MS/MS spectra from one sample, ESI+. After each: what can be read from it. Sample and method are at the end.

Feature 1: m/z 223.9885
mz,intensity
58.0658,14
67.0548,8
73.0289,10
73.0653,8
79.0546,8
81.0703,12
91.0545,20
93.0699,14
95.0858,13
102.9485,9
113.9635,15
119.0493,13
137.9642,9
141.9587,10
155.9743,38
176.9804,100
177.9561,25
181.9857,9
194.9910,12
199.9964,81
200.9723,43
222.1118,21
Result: Reads as inorganic or metal-containing ion. A better scan would help confirm this. Confidence 0.78. Retention time: 144 s.

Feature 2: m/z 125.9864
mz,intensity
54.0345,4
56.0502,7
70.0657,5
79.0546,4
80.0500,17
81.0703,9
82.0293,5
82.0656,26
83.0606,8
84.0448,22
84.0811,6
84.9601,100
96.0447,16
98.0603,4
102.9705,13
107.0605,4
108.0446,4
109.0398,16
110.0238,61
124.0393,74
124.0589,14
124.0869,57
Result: No confident formula. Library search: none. Retention time: 146 s.

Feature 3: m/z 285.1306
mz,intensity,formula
55.0550,14,C4H7+
57.0706,30,C4H9+
67.0548,8,C5H7+
69.0341,5,C4H5O+
69.0704,19,C5H9+
71.0861,13,C5H11+
79.0548,12,C6H7+
81.0703,21,C6H9+
83.0859,15,C6H11+
84.9602,5,
85.1016,6,C6H13+
89.0602,13,C4H9O2+
93.0701,13,C7H9+
95.0856,24,C7H11+
97.1013,8,C7H13+
107.0857,7,C8H11+
109.1012,7,C8H13+
111.0803,6,C7H11O+
113.0597,34,C6H9O2+
156.0108,13,
260.9330,6,
285.1302,100,C12H22NaO6+ precursor
Result: Tentative composition C12H22NaO6+. This ion alone may not settle the call. Confidence 0.86. Retention time: 144 s.

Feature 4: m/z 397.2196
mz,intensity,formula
67.0548,1,C5H7+
69.0706,1,C5H9+
71.0862,1,C5H11+
91.0545,1,C7H7+
93.0702,2,C7H9+
95.0857,2,C7H11+
97.1010,1,C7H13+
107.0857,2,C8H11+
111.0805,5,C7H11O+
147.0848,1,
192.1894,1,
345.2185,1,
397.2186,100,C19H34NaO7+ precursor
Result: Tentative composition C19H34NaO7+. This ion alone may not settle the call. Confidence 0.60. Retention time: 149 s.

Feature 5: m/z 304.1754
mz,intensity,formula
67.0547,2,
69.0340,11,C4H5O+
69.0704,2,
79.0547,2,
81.0704,7,C6H9+
84.9601,6,
93.0701,3,
95.0857,6,C7H11+
97.0651,2,
107.0856,2,
113.0598,100,C6H9O2+
114.0630,7,
156.9910,2,
167.9937,2,
168.9902,13,
175.0008,14,
184.9854,5,
281.1150,6,
Result: Tentative composition C14H26NO6+. Likely class: Carboxylic acids and derivatives. Confidence 0.84. Retention time: 150 s.
Chance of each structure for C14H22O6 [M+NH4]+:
  C=C(C)C(=O)OCCOCCOCCOC(=O)C(=C)C, p=0.44
  C=C(C)C(=O)OCCOC(C)OCCOC(=O)C(=C)C, p=0.10
  none of these, p=0.46

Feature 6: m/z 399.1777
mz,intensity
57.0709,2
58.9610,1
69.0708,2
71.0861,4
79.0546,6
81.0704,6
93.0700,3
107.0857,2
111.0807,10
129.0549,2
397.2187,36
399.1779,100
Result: Tentative composition C21H28NaO6+. This ion alone may not settle the call. Retention time: 151 s.

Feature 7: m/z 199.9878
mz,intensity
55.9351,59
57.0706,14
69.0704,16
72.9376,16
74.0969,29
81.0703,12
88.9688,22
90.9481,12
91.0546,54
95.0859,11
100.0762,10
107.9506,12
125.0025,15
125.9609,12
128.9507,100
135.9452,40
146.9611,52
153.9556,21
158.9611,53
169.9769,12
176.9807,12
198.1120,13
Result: Probably not a sample metabolite as such: iron adduct ion, FeC5H8N2O3+. Confidence 0.96. Retention time: 149 s.

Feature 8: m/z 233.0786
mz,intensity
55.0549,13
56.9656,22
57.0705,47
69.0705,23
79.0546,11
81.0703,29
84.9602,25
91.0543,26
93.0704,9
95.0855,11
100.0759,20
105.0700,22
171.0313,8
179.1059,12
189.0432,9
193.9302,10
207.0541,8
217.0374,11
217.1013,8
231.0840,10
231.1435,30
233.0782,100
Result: Small ions: 105.0700 C8H9+, 100.0759 C5H10NO+, 95.0855 C7H11+, 93.0704 C7H9+, 91.0543 C7H7+, 81.0703 C6H9+, 79.0546 C6H7+, 69.0705 C5H9+, 57.0705 C4H9+, 55.0549 C4H7+. Commonly read as 91.0543 (benzyl or tropylium), though other structures fit. No confident formula. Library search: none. Retention time: 150 s.

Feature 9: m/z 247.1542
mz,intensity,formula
56.9654,4,
67.0547,4,
69.0704,49,C5H9+
70.0737,2,
73.0653,7,C4H9O+
81.0703,5,C6H9+
95.0856,5,C7H11+
97.0648,7,C6H9O+
115.0754,55,C6H11O2+
124.0869,100,
125.0902,5,
148.0866,5,
226.0453,2,
Result: Tentative composition C12H23O5+. This ion alone may not settle the call. Confidence 0.75. Retention time: 148 s.

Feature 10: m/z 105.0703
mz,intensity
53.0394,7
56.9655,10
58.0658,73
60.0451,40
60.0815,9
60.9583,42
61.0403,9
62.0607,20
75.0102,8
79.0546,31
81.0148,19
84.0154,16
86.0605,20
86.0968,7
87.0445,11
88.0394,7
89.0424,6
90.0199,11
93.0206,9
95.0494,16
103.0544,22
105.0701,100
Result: Tentative composition C8H9+. A better scan would help confirm this. Much of the strong signal is not assigned to this ion. Retention time: 145 s.

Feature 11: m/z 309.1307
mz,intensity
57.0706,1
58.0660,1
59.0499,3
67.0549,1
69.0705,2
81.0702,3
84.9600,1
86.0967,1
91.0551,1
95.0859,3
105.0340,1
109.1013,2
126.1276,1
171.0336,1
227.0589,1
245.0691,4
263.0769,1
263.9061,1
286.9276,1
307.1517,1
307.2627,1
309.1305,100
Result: Small ions: 126.1276 C8H16N+, 109.1013 C8H13+, 95.0859 C7H11+, 91.0551 C7H7+, 86.0967 C5H12N+, 81.0702 C6H9+, 69.0705 C5H9+, 67.0549 C5H7+, 59.0499 C3H7O+, 57.0706 C4H9+. Commonly read as 91.0551 (benzyl or tropylium), 86.0967 (leucine or isoleucine immonium), though other structures fit. No confident formula. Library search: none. Retention time: 146 s.

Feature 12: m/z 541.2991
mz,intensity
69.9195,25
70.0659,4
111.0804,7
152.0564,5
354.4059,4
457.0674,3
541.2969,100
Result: Small ions: 111.0804 C7H11O+, 70.0659 C4H8N+. No confident formula. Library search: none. Retention time: 149 s.

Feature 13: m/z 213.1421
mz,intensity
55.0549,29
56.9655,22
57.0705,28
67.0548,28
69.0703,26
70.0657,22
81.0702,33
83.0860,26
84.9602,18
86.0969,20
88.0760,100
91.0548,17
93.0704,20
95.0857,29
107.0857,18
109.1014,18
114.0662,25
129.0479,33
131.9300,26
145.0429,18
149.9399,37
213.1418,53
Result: Small ions: 109.1014 C8H13+, 107.0857 C8H11+, 95.0857 C7H11+, 93.0704 C7H9+, 86.0969 C5H12N+, 83.0860 C6H11+, 81.0702 C6H9+, 70.0657 C4H8N+, 69.0703 C5H9+, 67.0548 C5H7+, 57.0705 C4H9+, 55.0549 C4H7+. Commonly read as 86.0969 (leucine or isoleucine immonium), 70.0657 (proline immonium), though other structures fit. No confident formula. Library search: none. Retention time: 148 s.

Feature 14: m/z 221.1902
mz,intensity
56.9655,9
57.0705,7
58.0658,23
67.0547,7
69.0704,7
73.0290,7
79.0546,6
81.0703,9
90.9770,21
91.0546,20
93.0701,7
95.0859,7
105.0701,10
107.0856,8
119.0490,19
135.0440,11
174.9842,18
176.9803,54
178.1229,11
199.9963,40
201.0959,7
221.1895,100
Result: Tentative composition C15H25O+. This spectrum alone may not be enough to confirm it. Much of the strong signal is not assigned to this ion. Retention time: 152 s.

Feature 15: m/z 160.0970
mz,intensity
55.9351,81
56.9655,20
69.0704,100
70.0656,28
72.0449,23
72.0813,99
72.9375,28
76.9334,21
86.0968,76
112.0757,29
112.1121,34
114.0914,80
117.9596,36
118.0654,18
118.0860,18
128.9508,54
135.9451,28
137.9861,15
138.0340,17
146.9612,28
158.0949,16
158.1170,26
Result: Ion formula C7H14NO3+; adduct and structure open. Retention time: 151 s.

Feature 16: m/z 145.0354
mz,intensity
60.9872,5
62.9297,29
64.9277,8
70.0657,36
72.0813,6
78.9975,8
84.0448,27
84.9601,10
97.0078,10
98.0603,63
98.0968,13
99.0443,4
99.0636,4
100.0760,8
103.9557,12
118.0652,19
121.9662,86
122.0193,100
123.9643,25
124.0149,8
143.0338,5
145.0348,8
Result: No confident formula. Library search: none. Retention time: 144 s.

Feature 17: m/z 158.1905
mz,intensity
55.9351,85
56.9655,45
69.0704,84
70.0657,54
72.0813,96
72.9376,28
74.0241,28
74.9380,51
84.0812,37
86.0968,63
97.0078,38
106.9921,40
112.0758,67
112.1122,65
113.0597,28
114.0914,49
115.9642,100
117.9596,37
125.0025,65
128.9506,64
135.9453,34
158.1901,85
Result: Small ions: 86.0968 C5H12N+, 72.0813 C4H10N+. Commonly read as 86.0968 (leucine or isoleucine immonium), though other structures fit. No confident formula. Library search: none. Retention time: 150 s.

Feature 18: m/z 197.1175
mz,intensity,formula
56.9655,10,
69.0704,10,C5H9+
72.9377,11,
74.0970,9,
81.0704,11,C6H9+
89.0601,14,
91.0546,100,C7H7+
93.0701,14,C7H9+
95.0859,12,C7H11+
107.0857,19,C8H11+ (C3H6O3 lost)
113.9637,25,
125.0024,10,
125.9641,9,
131.9740,11,
133.1010,16,C10H13+ (CH2O2 + H2O lost)
135.1167,15,C10H15+ (CH2O3 lost)
138.0660,9,
149.9612,11,
172.9775,13,
174.9851,9,
179.1062,22,C11H15O2+ (H2O lost)
197.1158,21,C11H17O3+ precursor
Result: Ion C11H17O3+, likely [M+H]+ of C11H16O3; structure open. A better scan would help confirm this. Confidence 0.78. Retention time: 145 s.
Chance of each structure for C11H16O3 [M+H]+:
  Loliolide, CC1(C)CC(O)CC2(C)OC(=O)C=C12, p=0.18
  none of these, p=0.82

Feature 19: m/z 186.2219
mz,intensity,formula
55.0548,1,C4H7+
56.9655,1,
57.0705,4,C4H9+
58.0656,1,C3H8N+
69.0704,1,C5H9+
71.0860,2,C5H11+
72.0812,2,C4H10N+
74.0969,17,C4H12N+
81.0703,1,
84.9601,10,
86.0968,1,C5H12N+
88.0219,2,
94.0011,2,
95.0162,2,
102.9705,1,
114.9564,1,
116.9718,2,
117.9797,1,
140.0704,2,
142.1226,1,
143.9965,1,
186.2214,100,C12H28N+ precursor
Result: Tentative composition C12H28N+. Confidence 0.58. Retention time: 151 s.

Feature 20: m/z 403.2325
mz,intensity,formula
67.0548,9,C5H7+
69.0705,42,C5H9+
73.0654,3,
79.0547,16,C6H7+
81.0703,16,C6H9+
83.0860,3,
91.0544,8,C7H7+
93.0702,43,C7H9+
95.0854,2,
97.0650,18,C6H9O+
111.0806,100,C7H11O+
112.0836,4,
115.0755,40,C6H11O2+
125.0597,26,C7H9O2+
129.0916,2,
140.0679,3,
143.0704,14,C7H11O3+
225.1467,2,
239.1267,4,
257.1380,2,
271.1523,2,
Result: Ion C20H35O8+, likely [M+H]+ of C20H34O8; structure open. Confidence 0.76. Retention time: 144 s.

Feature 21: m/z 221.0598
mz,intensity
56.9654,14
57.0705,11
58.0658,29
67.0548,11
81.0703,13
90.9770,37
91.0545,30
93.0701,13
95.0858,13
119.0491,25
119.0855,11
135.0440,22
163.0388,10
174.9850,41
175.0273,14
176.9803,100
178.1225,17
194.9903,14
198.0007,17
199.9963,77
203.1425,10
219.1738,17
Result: Ion formula C15H9O2+; adduct and structure open. May be an in-source fragment. Much of the strong signal is not assigned to this ion. Retention time: 147 s.

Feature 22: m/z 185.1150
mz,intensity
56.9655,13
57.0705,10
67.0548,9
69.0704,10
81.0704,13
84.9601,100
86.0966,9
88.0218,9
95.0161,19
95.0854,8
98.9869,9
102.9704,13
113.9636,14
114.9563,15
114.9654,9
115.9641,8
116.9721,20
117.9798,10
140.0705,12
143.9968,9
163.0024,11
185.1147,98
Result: Small ions: 57.0705 C4H9+. No confident formula. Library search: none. Retention time: 146 s.

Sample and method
MS platform: Q Exactive Plus
Preparation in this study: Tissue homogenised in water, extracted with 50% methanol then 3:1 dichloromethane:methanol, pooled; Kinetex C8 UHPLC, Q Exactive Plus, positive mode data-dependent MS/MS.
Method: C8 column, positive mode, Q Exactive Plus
Run type: pooled QC
Study: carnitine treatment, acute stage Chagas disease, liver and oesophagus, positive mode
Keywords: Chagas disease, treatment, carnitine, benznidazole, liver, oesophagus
